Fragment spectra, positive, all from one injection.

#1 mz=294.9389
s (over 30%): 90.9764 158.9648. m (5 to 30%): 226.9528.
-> Reads as inorganic or metal-containing ion. It comes off at 1562 s.

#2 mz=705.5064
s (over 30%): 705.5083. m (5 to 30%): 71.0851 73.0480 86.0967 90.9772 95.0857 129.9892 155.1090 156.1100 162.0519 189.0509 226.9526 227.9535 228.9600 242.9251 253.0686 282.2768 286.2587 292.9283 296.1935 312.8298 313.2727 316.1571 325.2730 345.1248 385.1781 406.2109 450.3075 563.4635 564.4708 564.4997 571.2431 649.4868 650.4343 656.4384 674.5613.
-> Small ions: 95.0857 C7H11+, 86.0967 C5H12N+, 71.0851 C5H11+. Often a marker: 86.0967 (leucine or isoleucine immonium); isomers are possible. No formula scored well. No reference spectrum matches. It comes off at 1202 s.

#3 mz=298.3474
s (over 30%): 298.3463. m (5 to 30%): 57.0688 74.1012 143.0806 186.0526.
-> Tentative composition C20H44N+. It comes off at 1192 s.

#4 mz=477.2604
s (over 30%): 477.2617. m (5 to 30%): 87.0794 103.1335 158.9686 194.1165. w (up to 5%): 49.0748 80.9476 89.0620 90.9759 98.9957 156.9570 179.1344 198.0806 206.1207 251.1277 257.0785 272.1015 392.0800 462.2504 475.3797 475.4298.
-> Tentative composition C28H38NaO5+. This ion alone may not settle the call. It comes off at 1126 s.

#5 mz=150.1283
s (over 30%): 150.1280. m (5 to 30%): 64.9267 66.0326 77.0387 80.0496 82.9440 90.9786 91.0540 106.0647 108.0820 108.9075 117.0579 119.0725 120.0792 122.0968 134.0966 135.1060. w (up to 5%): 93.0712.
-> Tentative composition C10H16N+. It comes off at 1429 s.

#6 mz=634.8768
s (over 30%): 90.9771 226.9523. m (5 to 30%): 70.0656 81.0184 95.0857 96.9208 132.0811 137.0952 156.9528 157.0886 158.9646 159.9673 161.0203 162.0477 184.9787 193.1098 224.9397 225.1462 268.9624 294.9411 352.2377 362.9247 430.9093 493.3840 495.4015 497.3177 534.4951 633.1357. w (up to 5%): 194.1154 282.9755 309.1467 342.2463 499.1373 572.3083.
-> Reads as inorganic or metal-containing ion. A better scan would help confirm this. It comes off at 1205 s.

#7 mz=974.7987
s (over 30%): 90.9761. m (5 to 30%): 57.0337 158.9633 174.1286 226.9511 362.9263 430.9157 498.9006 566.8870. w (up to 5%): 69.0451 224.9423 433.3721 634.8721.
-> Small ions: 174.1286 C12H16N+, 57.0337 C3H5O+. No formula scored well. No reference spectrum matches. It comes off at 1444 s.

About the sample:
Organism or sample type: Pseudomonas aeruginosa
Instrument: timsTOF Pro
Time: grown to OD600 about 2
Strain: isolate F1764
Extract: methanol
Medium: LB medium
Method: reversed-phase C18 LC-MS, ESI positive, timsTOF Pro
Material: bacterial cell pellet
Title: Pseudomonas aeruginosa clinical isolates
